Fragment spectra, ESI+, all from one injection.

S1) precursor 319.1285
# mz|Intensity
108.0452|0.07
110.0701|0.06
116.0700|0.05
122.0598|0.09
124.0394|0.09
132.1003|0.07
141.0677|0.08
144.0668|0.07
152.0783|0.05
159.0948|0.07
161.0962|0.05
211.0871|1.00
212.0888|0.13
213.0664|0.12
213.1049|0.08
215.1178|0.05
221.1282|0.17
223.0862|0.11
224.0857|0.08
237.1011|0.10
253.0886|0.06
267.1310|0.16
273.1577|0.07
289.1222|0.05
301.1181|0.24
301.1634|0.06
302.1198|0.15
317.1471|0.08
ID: Tentative composition C16H19N2O5+. Estimated probability 0.57. tR 0.7 min.
Peak assignments: 108.0452 C6H6NO+; 116.0700 C5H10NO2+; 122.0598 C7H8NO+ loss of C9H11NO4; 124.0394 C6H6NO2+ loss of C10H13NO3; 144.0668 C6H10NO3+ loss of C10H9NO2; 161.0962 C11H13O+ loss of C5H6N2O4; 211.0871 C13H11N2O+ loss of C3H8O4; 213.0664 C12H9N2O2+ loss of C4H10O3; 215.1178 C13H15N2O+ loss of C3H4O4; 221.1282 C12H17N2O2+ loss of C4H2O3; 223.0862 C14H11N2O+ loss of C2H8O4; 301.1181 C16H17N2O4+ loss of H2O

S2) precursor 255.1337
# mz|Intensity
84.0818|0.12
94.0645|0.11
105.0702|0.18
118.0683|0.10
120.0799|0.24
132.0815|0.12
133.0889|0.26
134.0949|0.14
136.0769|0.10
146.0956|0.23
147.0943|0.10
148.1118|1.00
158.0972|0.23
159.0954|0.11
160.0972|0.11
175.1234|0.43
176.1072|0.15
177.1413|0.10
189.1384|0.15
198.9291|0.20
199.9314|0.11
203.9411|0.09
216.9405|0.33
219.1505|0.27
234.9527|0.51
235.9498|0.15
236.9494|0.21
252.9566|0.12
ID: The ion is C12H19N2O4+. A better scan would help confirm this. tR 0.8 min.

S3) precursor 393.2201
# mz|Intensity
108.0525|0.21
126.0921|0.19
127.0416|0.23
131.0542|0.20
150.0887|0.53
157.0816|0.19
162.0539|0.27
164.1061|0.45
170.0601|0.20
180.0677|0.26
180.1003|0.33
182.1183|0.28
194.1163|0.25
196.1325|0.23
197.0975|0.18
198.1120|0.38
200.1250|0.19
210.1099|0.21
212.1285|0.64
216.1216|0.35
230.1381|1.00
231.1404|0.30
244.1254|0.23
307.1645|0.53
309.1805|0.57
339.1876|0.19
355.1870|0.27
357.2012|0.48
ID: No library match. Formula: undetermined. Precursor loses 2 H2O to 357.2012. Fragments with one fitting formula: 126.0921 C7H12NO+. tR 1.0 min.

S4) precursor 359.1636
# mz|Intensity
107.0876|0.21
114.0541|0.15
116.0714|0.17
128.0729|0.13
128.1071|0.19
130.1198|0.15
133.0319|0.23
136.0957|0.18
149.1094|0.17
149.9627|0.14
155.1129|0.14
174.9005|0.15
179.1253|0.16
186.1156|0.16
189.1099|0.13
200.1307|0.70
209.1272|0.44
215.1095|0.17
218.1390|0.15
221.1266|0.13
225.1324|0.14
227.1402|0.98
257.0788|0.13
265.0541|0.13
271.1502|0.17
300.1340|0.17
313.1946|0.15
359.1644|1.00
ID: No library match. Formula: undetermined. Fragments with one fitting formula: 116.0714 C5H10NO2+. tR 1.0 min.

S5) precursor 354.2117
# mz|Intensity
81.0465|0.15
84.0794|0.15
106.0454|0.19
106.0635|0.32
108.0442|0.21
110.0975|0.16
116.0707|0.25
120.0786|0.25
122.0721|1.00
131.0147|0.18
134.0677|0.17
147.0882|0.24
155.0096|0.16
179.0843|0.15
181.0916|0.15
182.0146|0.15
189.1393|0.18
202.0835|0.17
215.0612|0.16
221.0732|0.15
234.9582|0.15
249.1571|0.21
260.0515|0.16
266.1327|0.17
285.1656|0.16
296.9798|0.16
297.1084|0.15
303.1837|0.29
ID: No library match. Formula candidates: C15H32NO8+, score 0.11. Fragments with one fitting formula: 116.0707 C5H10NO2+, 110.0975 C7H12N+. tR 1.4 min.

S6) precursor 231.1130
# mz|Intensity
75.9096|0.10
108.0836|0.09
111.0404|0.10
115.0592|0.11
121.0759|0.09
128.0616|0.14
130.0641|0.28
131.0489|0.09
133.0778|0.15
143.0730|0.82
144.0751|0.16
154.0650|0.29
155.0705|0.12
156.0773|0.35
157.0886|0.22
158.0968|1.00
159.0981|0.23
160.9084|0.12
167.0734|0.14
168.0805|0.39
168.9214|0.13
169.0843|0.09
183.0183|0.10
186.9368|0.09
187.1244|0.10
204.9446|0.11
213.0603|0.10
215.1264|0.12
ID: Likely Tetrahydroharman-3-carboxylic acid, CC1NC(C(=O)O)Cc2c1[nH]c1ccccc21 (C13H14N2O2, [M+H]+). Likely class: Harmala alkaloids. A better scan would help confirm this. Estimated probability 0.80. tR 1.9 min.
Peak assignments: 121.0759 C7H9N2+ loss of C6H6O2; 128.0616 C10H8+•; 131.0489 C9H7O+ loss of C4H8N2O; 143.0730 C10H9N+•; 154.0650 C11H8N+ loss of C2H7NO2; 157.0886 C11H11N+•; 158.0968 C11H12N+ loss of C2H3NO2; 167.0734 C12H9N+•; 168.0805 C12H10N+ loss of CH5NO2; 187.1244 C12H15N2+ loss of CO2
Possible structures for C13H14N2O2 [M+H]+ (probability): Tetrahydroharman-3-carboxylic acid, CC1NC(C(=O)O)Cc2c1[nH]c1ccccc21, p=0.80; something else, p=0.20

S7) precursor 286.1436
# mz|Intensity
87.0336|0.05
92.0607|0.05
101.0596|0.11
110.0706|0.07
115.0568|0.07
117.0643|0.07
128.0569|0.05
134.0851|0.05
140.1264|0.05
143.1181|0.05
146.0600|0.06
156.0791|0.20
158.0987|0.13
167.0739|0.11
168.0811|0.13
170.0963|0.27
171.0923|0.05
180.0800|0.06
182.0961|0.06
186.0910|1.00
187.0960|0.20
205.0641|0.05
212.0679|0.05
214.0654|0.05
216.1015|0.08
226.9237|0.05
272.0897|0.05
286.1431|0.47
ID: Ion C17H20NO3+, likely [M+H]+ of C17H19NO3; structure open. Estimated probability 0.83. tR 2.4 min.
Peak assignments: 101.0596 C5H9O2+ loss of C12H11NO; 146.0600 C9H8NO+ loss of C8H12O2; 167.0739 C12H9N+•; 168.0811 C12H10N+ loss of C5H10O3; 170.0963 C12H12N+ loss of C5H8O3; 182.0961 C13H12N+ loss of C4H8O3; 186.0910 C12H12NO+ loss of C5H8O2; 205.0641 C15H9O+ loss of C2H11NO2; 216.1015 C13H14NO2+ loss of C4H6O; 286.1431 precursor

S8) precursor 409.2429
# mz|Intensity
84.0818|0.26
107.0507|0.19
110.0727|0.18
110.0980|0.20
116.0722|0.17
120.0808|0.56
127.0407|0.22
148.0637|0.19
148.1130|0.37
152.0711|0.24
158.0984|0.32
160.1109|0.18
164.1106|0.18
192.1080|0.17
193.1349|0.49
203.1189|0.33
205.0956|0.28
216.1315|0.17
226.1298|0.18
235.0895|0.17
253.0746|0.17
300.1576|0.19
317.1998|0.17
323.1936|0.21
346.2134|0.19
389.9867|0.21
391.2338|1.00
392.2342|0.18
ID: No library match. Formula: undetermined. Precursor loses H2O to 391.2338. Fragments with one fitting formula: 148.1130 C10H14N+, 120.0808 C8H10N+, 84.0818 C5H10N+. Possible markers: 120.0808 (phenylalanine immonium), 84.0818 (lysine or pipecolate immonium). tR 2.5 min.

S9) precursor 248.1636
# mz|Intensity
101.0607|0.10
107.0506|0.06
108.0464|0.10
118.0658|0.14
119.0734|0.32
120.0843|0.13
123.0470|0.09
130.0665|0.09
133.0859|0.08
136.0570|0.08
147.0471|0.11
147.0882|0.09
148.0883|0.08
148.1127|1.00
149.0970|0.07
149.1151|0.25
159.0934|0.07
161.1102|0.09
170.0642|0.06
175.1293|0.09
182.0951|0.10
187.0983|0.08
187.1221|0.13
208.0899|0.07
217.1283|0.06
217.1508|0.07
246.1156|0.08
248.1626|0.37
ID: Ion C15H22NO2+, likely [M+H]+ of C15H21NO2; structure open. Estimated probability 0.72. tR 2.6 min.
Peak assignments: 101.0607 C5H9O2+ loss of C10H13N; 118.0658 C8H8N+ loss of C7H14O2; 119.0734 C8H9N+•; 130.0665 C9H8N+ loss of C6H14O2; 148.1127 C10H14N+ loss of C5H8O2; 149.0970 C10H13O+ loss of C5H9NO; 248.1626 precursor

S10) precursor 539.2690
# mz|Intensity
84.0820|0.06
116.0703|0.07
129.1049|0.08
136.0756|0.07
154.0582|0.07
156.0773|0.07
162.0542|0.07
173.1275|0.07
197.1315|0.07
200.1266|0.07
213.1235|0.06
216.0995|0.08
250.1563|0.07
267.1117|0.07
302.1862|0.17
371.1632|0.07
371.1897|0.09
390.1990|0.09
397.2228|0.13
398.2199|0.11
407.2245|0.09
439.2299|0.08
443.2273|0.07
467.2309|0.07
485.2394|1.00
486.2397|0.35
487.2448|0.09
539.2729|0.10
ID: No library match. Formula: undetermined. Precursor loses 3 H2O to 485.2394. Fragments with one fitting formula: 116.0703 C5H10NO2+, 84.0820 C5H10N+. tR 2.8 min.

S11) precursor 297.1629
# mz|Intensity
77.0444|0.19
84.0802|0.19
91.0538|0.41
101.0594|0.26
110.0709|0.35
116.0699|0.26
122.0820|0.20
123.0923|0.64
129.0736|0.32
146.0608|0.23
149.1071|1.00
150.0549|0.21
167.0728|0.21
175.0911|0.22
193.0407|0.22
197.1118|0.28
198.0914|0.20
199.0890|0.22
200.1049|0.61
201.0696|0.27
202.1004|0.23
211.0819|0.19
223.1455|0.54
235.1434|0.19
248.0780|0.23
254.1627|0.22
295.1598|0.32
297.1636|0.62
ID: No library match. Formula: undetermined. Fragments with one fitting formula: 149.1071 C9H13N2+, 123.0923 C7H11N2+, 116.0699 C5H10NO2+, 110.0709 C5H8N3+, 91.0538 C7H7+, 84.0802 C5H10N+. Possible markers: 110.0709 (histidine immonium), 91.0538 (benzyl or tropylium), 84.0802 (lysine or pipecolate immonium). tR 2.9 min.

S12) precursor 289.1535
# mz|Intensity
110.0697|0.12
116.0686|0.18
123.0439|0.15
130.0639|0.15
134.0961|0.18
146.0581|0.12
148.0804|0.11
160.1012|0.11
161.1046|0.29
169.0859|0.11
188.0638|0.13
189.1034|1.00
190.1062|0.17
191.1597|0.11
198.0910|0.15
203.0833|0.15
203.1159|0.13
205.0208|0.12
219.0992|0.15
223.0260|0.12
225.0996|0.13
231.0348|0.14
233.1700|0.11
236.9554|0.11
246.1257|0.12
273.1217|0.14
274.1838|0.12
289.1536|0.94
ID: The ion is C16H21N2O3+. A better scan would help confirm this. tR 2.9 min.

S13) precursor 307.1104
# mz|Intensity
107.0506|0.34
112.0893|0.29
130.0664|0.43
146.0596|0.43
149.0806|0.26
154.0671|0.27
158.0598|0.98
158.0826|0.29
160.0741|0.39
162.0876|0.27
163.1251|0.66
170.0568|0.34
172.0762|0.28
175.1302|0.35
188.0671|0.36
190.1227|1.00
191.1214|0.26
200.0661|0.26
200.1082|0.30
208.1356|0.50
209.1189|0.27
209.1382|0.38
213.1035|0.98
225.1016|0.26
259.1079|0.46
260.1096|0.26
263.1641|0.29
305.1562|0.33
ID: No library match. Formula: undetermined. Precursor loses CH4S to 259.1079. Fragments with one fitting formula: 158.0826 C7H12NO3+, 130.0664 C9H8N+. Possible markers: 130.0664 (indole methylene). tR 2.9 min.

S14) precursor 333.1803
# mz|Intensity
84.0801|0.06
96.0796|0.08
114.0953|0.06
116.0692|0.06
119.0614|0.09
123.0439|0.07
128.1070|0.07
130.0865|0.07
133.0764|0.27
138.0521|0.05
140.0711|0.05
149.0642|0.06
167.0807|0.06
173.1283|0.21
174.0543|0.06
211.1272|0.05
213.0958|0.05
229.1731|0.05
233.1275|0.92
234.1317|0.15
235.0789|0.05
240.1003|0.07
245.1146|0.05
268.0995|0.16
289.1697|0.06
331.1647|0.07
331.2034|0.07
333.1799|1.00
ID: Tentative composition C18H25N2O4+. This spectrum alone may not be enough to confirm it. tR 2.9 min.

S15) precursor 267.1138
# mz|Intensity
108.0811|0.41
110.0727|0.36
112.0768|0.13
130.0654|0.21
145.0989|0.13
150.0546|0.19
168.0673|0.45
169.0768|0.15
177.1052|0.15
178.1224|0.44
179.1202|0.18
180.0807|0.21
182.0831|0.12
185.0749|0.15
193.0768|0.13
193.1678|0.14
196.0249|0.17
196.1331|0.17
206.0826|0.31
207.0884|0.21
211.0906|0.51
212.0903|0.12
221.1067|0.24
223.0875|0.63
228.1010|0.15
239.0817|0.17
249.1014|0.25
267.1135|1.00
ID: Tentative composition C16H15N2O2+. tR 2.9 min.

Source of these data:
Organism: Mus musculus
Acquired on: maXis
Method: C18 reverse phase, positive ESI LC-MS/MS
Material: feces
Time: day of treatment: d5
Treatment: HMO in drinking water
Treatment stage: Treatment
